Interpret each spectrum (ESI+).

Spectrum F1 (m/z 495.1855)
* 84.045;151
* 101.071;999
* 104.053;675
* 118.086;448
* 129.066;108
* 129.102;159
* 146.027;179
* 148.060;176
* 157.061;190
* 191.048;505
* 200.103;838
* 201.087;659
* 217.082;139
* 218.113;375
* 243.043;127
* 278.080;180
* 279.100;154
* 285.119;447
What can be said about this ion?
Low-mass fragments fit 157.061 C6H9N2O3+, 129.066 C5H9N2O2+, 118.086 C5H12NO2+, 101.071 C4H9N2O+, 84.045 C4H6NO+. Possible markers: 84.045 (glutamate or glutamine fragment). RT = 9.9 min Collision energy 30.

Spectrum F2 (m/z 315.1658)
* 70.030;313 "C3H4NO+"
* 70.066;405 "C4H8N+"
* 84.081;665 "C5H10N+"
* 86.097;466 "C5H12N+"
* 89.098;259
* 110.072;217 "C5H8N3+"
* 129.102;999 "C6H13N2O+"
* 130.086;402 "C6H12NO2+"
* 147.113;345 "C6H15N2O2+"
* 151.983;368
* 186.069;481
* 193.119;247 "C7H17N2O4+"
* 195.043;230
* 209.092;286 "C10H13N2O3+"
* 244.165;354 "C11H22N3O3+ (C2HNO2 lost)"
* 257.197;466
* 272.171;412
* 315.166;533 "C13H23N4O5+ precursor"
Which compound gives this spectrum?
Tentative composition C13H23N4O5+. This scan alone may not settle the call. The spectrum may be mixed. RT = 10.0 min Collision energy 30.

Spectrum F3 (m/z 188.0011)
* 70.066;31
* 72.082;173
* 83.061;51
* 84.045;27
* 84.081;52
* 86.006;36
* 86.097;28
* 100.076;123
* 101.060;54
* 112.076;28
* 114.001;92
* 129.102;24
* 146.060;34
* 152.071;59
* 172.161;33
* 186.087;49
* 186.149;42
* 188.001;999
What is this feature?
Tentative composition C6H6NO4S+. This scan alone may not settle the call. RT = 10.0 min Collision energy 30.

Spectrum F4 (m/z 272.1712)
* 60.056;167
* 70.066;516 "C4H8N+"
* 74.024;205 "C2H4NO2+"
* 84.081;111 "C5H10N+"
* 110.072;197 "C5H8N3+"
* 112.087;179 "C5H10N3+"
* 116.071;195 "C5H10NO2+"
* 122.027;834
* 147.022;120
* 151.983;521
* 157.108;117 "C6H13N4O+"
* 175.119;370 "C6H15N4O2+ (C5H7NO lost)"
* 212.095;200
* 213.123;214 "C10H17N2O3+ (CH5N3 lost)"
* 253.131;97
* 254.160;102 "C11H20N5O2+ (H2O lost)"
* 255.145;228 "C11H19N4O3+ (NH3 lost)"
* 272.171;999 "C11H22N5O3+ precursor"
What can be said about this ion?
C11H22N5O3+; most likely C11H21N5O3 as [M+H]+. No structure assigned. RT = 10.0 min Collision energy 30.

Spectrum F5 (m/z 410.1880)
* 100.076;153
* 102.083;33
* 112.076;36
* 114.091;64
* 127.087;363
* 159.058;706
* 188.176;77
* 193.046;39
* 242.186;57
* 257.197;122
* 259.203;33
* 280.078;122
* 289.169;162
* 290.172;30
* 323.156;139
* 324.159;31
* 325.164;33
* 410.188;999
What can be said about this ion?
Low-mass fragments fit 112.076 C6H10NO+, 100.076 C5H10NO+. RT = 9.8 min Collision energy 30.

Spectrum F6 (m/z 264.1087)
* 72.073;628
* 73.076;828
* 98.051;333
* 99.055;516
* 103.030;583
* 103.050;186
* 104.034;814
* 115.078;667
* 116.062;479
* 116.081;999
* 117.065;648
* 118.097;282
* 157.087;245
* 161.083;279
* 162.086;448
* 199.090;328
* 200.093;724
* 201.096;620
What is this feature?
Precursor loses CH2O2 + H2O to 200.093. Low-mass fragments fit 116.081 C4H10N3O+, 104.034 C3H6NO3+, 103.050 C3H7N2O2+, 99.055 C4H7N2O+, 73.076 C3H9N2+. RT = 9.8 min Collision energy 30.

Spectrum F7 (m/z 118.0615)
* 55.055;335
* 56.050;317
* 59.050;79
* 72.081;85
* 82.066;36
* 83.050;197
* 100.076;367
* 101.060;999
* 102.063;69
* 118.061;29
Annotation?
Tentative composition C3H8N3O2+. This spectrum alone may not be enough to confirm it. Much of the strong signal is not assigned to this ion. The spectrum may be mixed. RT = 10.0 min Collision energy 30.

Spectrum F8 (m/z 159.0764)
* 70.066;626 "C4H8N+ (C2H3NO3 lost)"
* 71.050;42 "C4H7O+ (C2H4N2O2 lost)"
* 71.069;26
* 72.081;410 "C4H10N+ (C2HNO3 lost)"
* 84.081;22
* 89.108;48
* 95.050;26
* 100.076;82 "C5H10NO+ (CHNO2 lost)"
* 113.071;709 "C5H9N2O+ (CH2O2 lost)"
* 114.055;150 "C5H8NO2+ (CH3NO lost)"
* 114.074;117
* 115.087;99 "C5H11N2O+ (CO2 lost)"
* 116.071;49 "C5H10NO2+ (HNCO lost)"
* 141.000;36
* 142.123;999
* 143.126;179
* 144.129;101
* 159.076;288 "C6H11N2O3+ precursor"
Annotation?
Tentative composition C6H11N2O3+. RT = 10.0 min Collision energy 30.

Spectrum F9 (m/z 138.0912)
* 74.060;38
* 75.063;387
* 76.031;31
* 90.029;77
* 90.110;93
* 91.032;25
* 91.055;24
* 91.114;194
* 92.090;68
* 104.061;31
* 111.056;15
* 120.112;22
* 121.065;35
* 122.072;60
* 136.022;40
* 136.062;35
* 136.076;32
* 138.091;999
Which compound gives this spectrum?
Tentative composition C8H12NO+. RT = 9.9 min Collision energy 30.

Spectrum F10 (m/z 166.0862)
* 74.024;52 "C2H4NO2+ (C7H8 lost)"
* 76.095;60
* 119.072;27
* 120.081;999 "C8H10N+ (CH2O2 lost)"
* 121.084;93
* 123.044;43 "C7H7O2+ (C2H5N lost)"
* 123.092;20
* 131.049;39
* 147.139;23
* 148.112;35
* 148.143;72
* 149.060;23
* 149.146;28
* 150.149;104
* 166.086;85 "C9H12NO2+ precursor"
Best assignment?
Composition C9H12NO2+; not identified further. RT = 9.9 min Collision energy 30.
Chance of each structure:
  0.30 Cinnamic acid, O=C(O)C=Cc1ccccc1 as [M+NH4]+
  0.17 Phenylalanine, NC(Cc1ccccc1)C(=O)O as [M+H]+
  0.53 not listed

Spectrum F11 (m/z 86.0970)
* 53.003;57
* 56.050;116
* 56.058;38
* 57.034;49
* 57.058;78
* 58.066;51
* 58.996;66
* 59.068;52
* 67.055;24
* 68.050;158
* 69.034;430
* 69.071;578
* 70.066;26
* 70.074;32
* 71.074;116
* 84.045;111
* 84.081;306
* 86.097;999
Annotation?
C5H12N+; most likely C5H11N as [M+H]+. No structure assigned. RT = 10.0 min Collision energy 30.

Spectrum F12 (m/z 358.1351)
* 70.066;448 "C4H8N+"
* 72.082;280 "C4H10N+"
* 84.081;278 "C5H10N+"
* 102.055;196 "C4H8NO2+"
* 110.072;732 "C5H8N3+"
* 118.087;113 "C5H12NO2+"
* 129.102;179 "C6H13N2O+"
* 130.050;140 "C5H8NO3+"
* 147.076;203 "C5H11N2O3+"
* 156.077;999 "C6H10N3O2+"
* 195.040;288 "C8H7N2O4+"
* 213.050;394 "C8H9N2O5+"
* 225.098;294
* 230.077;125 "C8H12N3O5+"
* 235.082;207
* 253.093;292 "C10H13N4O4+"
* 298.155;113
* 340.125;138 "C13H18N5O6+ (H2O lost)"
Best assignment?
Tentatively NC(CO)C(=O)NC(CC(=O)O)C(=O)NC(Cc1cnc[nH]1)C(=O)O or a related isomer (C13H19N5O7, [M+H]+). RT = 10.1 min Collision energy 30.

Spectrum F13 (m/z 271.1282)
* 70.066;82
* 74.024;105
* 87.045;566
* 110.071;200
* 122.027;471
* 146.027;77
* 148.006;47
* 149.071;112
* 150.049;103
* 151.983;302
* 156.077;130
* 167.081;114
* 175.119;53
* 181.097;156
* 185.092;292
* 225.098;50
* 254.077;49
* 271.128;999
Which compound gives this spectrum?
Low-mass fragments fit 110.071 C5H8N3+, 87.045 C4H7O2+, 74.024 C2H4NO2+, 70.066 C4H8N+. Possible markers: 110.071 (histidine immonium). RT = 9.8 min Collision energy 30.

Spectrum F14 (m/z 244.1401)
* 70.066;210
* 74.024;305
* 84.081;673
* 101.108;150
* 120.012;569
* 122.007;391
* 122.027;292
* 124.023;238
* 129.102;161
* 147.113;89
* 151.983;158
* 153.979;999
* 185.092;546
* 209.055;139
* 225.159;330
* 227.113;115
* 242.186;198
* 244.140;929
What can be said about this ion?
Tentative composition C9H18N5O3+. This spectrum alone may not be enough to confirm it. RT = 10.1 min Collision energy 30.

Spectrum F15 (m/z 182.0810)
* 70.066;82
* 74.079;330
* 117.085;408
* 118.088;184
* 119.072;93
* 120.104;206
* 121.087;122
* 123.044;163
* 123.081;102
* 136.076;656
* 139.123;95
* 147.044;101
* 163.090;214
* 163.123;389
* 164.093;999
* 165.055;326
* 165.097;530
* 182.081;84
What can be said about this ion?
Composition C9H12NO3+; not identified further. Much of the strong signal is not assigned to this ion. RT = 10.1 min Collision energy 30.

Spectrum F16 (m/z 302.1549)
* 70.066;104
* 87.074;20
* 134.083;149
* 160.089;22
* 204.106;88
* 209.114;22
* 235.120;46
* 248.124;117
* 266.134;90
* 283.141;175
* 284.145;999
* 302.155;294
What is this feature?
Precursor loses H2O to 284.145, 3 H2O to 248.124. Low-mass fragments fit 70.066 C4H8N+. RT = 9.8 min Collision energy 30.

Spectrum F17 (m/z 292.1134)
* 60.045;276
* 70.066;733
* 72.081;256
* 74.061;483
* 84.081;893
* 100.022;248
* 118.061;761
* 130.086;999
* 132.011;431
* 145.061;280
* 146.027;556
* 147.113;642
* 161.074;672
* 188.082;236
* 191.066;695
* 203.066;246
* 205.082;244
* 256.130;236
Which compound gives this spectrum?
Low-mass fragments fit 147.113 C6H15N2O2+, 145.061 C5H9N2O3+, 84.081 C5H10N+, 74.061 C3H8NO+, 72.081 C4H10N+, 70.066 C4H8N+, 60.045 C2H6NO+. Possible markers: 84.081 (lysine or pipecolate immonium), 70.066 (proline immonium). RT = 10.0 min Collision energy 30.

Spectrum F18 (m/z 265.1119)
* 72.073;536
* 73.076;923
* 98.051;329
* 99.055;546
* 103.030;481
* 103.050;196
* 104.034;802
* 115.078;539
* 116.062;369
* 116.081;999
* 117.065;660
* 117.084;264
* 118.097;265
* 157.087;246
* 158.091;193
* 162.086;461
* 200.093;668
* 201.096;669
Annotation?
Precursor loses CH2O2 + H2O to 201.096. Low-mass fragments fit 104.034 C3H6NO3+, 103.050 C3H7N2O2+, 99.055 C4H7N2O+, 73.076 C3H9N2+. RT = 9.8 min Collision energy 30.

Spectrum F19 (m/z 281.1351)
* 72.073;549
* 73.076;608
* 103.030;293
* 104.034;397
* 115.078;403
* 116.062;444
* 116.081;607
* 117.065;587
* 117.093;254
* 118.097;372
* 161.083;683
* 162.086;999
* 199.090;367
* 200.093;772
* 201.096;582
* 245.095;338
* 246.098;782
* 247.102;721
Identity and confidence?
Precursor loses H2O + NH3 to 246.098. Low-mass fragments fit 104.034 C3H6NO3+, 73.076 C3H9N2+. RT = 9.8 min Collision energy 30.

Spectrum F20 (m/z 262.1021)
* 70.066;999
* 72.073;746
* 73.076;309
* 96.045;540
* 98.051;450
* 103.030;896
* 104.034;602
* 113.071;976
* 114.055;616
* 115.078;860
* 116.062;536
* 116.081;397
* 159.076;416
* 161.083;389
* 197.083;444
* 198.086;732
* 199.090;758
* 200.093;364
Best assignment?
Precursor loses CH2O2 + H2O to 198.086. Low-mass fragments fit 159.076 C6H11N2O3+, 114.055 C5H8NO2+, 113.071 C5H9N2O+, 104.034 C3H6NO3+, 96.045 C5H6NO+, 70.066 C4H8N+. Possible markers: 70.066 (proline immonium). RT = 9.7 min Collision energy 30.

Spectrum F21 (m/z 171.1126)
* 70.066;100 "C4H8N+"
* 72.081;61 "C4H10N+ (C4H5NO2 lost)"
* 81.045;67 "C4H5N2+ (C4H10O2 lost)"
* 86.006;78
* 89.071;65 "C3H9N2O+ (C5H6O lost)"
* 98.024;45 "C4H4NO2+ (C4H11N lost)"
* 109.065;73 "C7H9O+ (CH6N2O lost)"
* 114.001;113
* 124.006;255
* 125.107;148 "C7H13N2+ (CH2O2 lost)"
* 126.066;205
* 126.091;43 "C7H12NO+ (CH3NO lost)"
* 127.050;184 "C5H7N2O2+ (C3H8 lost)"
* 152.070;83
* 154.086;51 "C8H12NO2+ (NH3 lost)"
* 169.097;60
* 169.133;52
* 171.113;999 "C8H15N2O2+ precursor"
Annotation?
C8H15N2O2+; most likely C8H14N2O2 as [M+H]+. No structure assigned. RT = 9.9 min Collision energy 30.
Chance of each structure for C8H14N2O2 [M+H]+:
  0.07 2-methyl-5-propan-2-yl-2,5-dihydropyrazine-3,6-diol, CC1N=C(O)C(C(C)C)N=C1O
  0.03 1,5-diazecane-2,6-dione, O=C1CCCCNC(=O)CCN1
  0.90 not listed

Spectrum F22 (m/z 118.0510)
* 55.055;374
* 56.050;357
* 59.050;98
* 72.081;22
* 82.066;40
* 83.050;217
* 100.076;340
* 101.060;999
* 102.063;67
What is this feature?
Low-mass fragments fit 59.050 C3H7O+, 56.050 C3H6N+, 55.055 C4H7+. The spectrum may be mixed. RT = 9.8 min Collision energy 30.

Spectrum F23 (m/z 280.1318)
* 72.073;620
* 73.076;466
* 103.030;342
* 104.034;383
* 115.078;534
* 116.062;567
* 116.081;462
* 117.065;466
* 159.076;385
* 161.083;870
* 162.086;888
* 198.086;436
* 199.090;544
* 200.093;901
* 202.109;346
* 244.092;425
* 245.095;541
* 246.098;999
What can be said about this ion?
Precursor loses H2O + NH3 to 245.095. Low-mass fragments fit 159.076 C6H11N2O3+, 104.034 C3H6NO3+, 73.076 C3H9N2+. RT = 9.8 min Collision energy 30.

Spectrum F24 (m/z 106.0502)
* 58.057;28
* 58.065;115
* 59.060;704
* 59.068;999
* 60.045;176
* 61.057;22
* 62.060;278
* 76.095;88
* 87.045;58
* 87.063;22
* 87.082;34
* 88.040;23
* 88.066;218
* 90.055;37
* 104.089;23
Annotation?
Composition C3H8NO3+; not identified further. This scan alone may not settle the call. Much of the strong signal is not assigned to this ion. The spectrum may be mixed. RT = 9.7 min Collision energy 30.

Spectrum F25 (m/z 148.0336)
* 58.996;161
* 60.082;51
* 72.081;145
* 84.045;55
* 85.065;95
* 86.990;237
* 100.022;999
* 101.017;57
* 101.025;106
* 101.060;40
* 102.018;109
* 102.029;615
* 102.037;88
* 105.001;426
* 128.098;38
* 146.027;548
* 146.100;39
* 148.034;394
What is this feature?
C5H8NO2S+; most likely C5H7NO2S as [M+H]+. No structure assigned. Class: Carboxylic acids and derivatives. What was isolated is the M+2 isotope of that ion. The spectrum may be mixed. RT = 9.8 min Collision energy 30.

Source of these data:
Sample origin: Mus musculus gut microbiota
Mass spectrometer: Thermo Q Exactive Orbitrap
This injection: material: culture medium of fecal microbiota; dose: 4 g/L; treatment: 13C-inulin; method: HILIC positive mode; time: 24 h; matrix: Media
Study: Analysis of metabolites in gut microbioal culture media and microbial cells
